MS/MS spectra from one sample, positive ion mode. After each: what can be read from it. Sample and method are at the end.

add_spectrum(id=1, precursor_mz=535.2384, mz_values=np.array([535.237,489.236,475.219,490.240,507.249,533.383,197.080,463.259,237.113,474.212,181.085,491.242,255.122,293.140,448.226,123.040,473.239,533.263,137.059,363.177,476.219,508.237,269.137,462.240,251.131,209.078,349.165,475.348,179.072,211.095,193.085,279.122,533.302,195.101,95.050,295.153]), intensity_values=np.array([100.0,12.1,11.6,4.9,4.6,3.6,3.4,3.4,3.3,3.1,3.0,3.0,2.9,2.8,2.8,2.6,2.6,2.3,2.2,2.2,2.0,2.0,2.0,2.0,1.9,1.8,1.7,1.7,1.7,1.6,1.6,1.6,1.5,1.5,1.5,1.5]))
Precursor loses CH2O2 to 489.236, C2H4O2 to 475.219. Retention 8.1 min.

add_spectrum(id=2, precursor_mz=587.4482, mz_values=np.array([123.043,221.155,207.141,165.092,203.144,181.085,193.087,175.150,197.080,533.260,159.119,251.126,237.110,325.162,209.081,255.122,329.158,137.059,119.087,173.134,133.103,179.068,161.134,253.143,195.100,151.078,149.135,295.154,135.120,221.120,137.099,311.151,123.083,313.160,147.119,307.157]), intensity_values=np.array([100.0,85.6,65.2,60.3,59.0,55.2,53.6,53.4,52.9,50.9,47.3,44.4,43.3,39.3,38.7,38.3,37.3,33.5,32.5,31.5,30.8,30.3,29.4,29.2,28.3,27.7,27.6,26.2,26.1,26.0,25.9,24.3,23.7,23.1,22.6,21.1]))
Best ion formula, uncertain: C40H59O3+. Another ion of the same compound would help confirm this. Retention 8.3 min.

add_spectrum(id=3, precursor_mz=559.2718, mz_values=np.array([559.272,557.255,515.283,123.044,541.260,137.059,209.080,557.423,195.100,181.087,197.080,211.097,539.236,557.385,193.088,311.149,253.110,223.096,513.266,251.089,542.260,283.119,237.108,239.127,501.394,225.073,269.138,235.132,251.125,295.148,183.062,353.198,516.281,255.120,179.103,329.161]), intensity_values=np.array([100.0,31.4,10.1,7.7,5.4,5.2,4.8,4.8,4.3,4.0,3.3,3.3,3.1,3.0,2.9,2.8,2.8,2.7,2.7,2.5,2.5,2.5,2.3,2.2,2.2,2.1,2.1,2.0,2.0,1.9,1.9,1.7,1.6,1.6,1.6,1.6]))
Best ion formula, uncertain: C33H36N4NaO3+. This scan alone may not settle the call. (p = 0.76). Retention 8.4 min.
Fragment ions: 193.088: C11H13O3+ | 195.100: C9H16NaO3+ | 211.097: C10H12N4Na+ | 223.096: C11H12N4Na+ | 235.132: C12H20NaO3+ | 239.127: C12H16N4Na+ | 251.089: C20H11+ | 255.120: C20H15+ | 269.138: C13H18N4NaO+ | 513.266: C32H34N4NaO+ | 515.283: C32H36N4NaO+ | 541.260: C33H34N4NaO2+ | 559.272: C33H36N4NaO3+ precursor

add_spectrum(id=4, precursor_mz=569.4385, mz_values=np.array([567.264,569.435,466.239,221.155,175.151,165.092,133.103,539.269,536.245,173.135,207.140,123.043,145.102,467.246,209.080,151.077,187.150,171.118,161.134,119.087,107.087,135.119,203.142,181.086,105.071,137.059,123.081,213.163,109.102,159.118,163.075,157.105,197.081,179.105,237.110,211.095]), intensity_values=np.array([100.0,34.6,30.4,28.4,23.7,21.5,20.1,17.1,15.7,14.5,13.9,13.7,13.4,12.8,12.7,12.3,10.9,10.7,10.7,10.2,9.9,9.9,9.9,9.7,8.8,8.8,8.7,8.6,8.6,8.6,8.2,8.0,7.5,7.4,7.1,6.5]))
Ion formula C40H57O2+; adduct and structure open. Class: Prenol lipids. (p = 0.90). Retention 8.2 min.
Fragment ions: 105.071: C8H9+ | 107.087: C8H11+ | 109.102: C8H13+ | 119.087: C9H11+ | 123.081: C8H11O+ | 133.103: C10H13+ | 135.119: C10H15+ | 145.102: C11H13+ | 151.077: C9H11O2+ | 159.118: C12H15+ | 161.134: C12H17+ | 163.075: C10H11O2+ | 165.092: C10H13O2+ | 171.118: C13H15+ | 173.135: C13H17+ | 175.151: C13H19+ | 187.150: C14H19+ | 207.140: C13H19O2+ | 213.163: C16H21+ | 221.155: C14H21O2+ | 569.435: C40H57O2+ precursor

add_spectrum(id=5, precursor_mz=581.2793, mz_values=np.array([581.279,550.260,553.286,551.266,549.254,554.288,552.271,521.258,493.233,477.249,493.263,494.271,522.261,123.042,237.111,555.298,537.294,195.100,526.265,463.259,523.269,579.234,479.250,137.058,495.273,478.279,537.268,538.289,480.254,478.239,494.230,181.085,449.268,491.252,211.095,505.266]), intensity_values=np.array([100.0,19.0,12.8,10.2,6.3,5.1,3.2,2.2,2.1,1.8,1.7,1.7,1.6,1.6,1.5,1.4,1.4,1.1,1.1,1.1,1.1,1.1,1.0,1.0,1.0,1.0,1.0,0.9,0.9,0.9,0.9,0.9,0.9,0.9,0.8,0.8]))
Precursor loses CO to 553.286, CH2O to 551.266, CH4O to 549.254, C2H4O2 to 521.258. Retention 8.4 min.

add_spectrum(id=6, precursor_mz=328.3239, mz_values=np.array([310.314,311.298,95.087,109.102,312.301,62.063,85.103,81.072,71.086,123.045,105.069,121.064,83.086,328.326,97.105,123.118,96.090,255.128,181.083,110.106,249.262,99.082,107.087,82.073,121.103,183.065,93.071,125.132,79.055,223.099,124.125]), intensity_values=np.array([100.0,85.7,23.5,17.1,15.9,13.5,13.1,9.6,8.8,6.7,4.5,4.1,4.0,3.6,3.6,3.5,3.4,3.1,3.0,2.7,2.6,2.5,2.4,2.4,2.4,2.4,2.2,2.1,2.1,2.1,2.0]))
Tentatively NAE 18:0, CCCCCCCCCCCCCCCCCC(=O)NCCO or a related isomer (C20H41NO2, [M+H]+). (p = 0.63). Retention 8.1 min.
Fragment ions: 71.086: C5H11+ | 81.072: C6H9+ | 83.086: C6H11+ | 85.103: C6H13+ | 95.087: C7H11+ | 105.069: C8H9+ | 109.102: C8H13+ | 310.314: C20H40NO+ | 311.298: C20H39O2+ | 328.326: C20H42NO2+ precursor
Possible structures for C20H41NO2 [M+H]+ (probability): 36% NAE 18:0, CCCCCCCCCCCCCCCCCC(=O)NCCO | 64% not listed

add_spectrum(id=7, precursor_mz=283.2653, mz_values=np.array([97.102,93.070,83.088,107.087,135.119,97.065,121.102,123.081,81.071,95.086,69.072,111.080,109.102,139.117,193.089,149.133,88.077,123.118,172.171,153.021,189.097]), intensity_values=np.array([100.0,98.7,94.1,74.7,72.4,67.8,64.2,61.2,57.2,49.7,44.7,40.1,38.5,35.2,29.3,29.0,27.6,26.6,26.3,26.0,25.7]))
Ion C18H35O2+, likely [M+H]+ of C18H34O2; structure open. (p = 0.83). Retention 8.4 min.
Fragment ions: 69.072: C5H9+ | 81.071: C6H9+ | 83.088: C6H11+ | 93.070: C7H9+ | 95.086: C7H11+ | 97.065: C6H9O+ | 97.102: C7H13+ | 107.087: C8H11+ | 109.102: C8H13+ | 111.080: C7H11O+ | 121.102: C9H13+ | 123.081: C8H11O+ | 123.118: C9H15+ | 135.119: C10H15+ | 149.133: C11H17+

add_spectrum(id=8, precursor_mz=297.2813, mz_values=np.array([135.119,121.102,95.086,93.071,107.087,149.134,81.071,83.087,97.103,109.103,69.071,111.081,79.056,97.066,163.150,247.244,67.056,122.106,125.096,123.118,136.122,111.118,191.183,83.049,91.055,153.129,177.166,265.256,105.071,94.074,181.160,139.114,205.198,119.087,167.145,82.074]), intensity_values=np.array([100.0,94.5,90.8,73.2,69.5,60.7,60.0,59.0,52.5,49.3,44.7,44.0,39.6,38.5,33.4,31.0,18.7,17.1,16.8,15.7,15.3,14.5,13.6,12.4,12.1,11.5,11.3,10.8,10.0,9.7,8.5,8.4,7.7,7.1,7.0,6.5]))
Tentatively the lipid FA 18:1 methyl ester (C19H36O2, [M+H]+). (p = 0.55). Retention 8.0 min.
Fragment ions: 67.056: C5H7+ | 69.071: C5H9+ | 79.056: C6H7+ | 81.071: C6H9+ | 83.049: C5H7O+ | 83.087: C6H11+ | 91.055: C7H7+ | 93.071: C7H9+ | 95.086: C7H11+ | 97.066: C6H9O+ | 97.103: C7H13+ | 105.071: C8H9+ | 107.087: C8H11+ | 109.103: C8H13+ | 111.081: C7H11O+ | 111.118: C8H15+ | 119.087: C9H11+ | 121.102: C9H13+ | 123.118: C9H15+ | 125.096: C8H13O+ | 135.119: C10H15+ | 139.114: C9H15O+ | 149.134: C11H17+ | 153.129: C10H17O+ | 163.150: C12H19+ | 167.145: C11H19O+ | 181.160: C12H21O+ | 247.244: C18H31+ | 265.256: C18H33O+

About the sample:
Organism or sample type: Ceratotherium simum simum
Instrument: maXis
Preparation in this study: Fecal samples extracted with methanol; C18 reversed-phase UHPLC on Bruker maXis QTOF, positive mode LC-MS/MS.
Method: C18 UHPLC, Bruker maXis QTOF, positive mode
Extract: methanol
Material: feces
Study: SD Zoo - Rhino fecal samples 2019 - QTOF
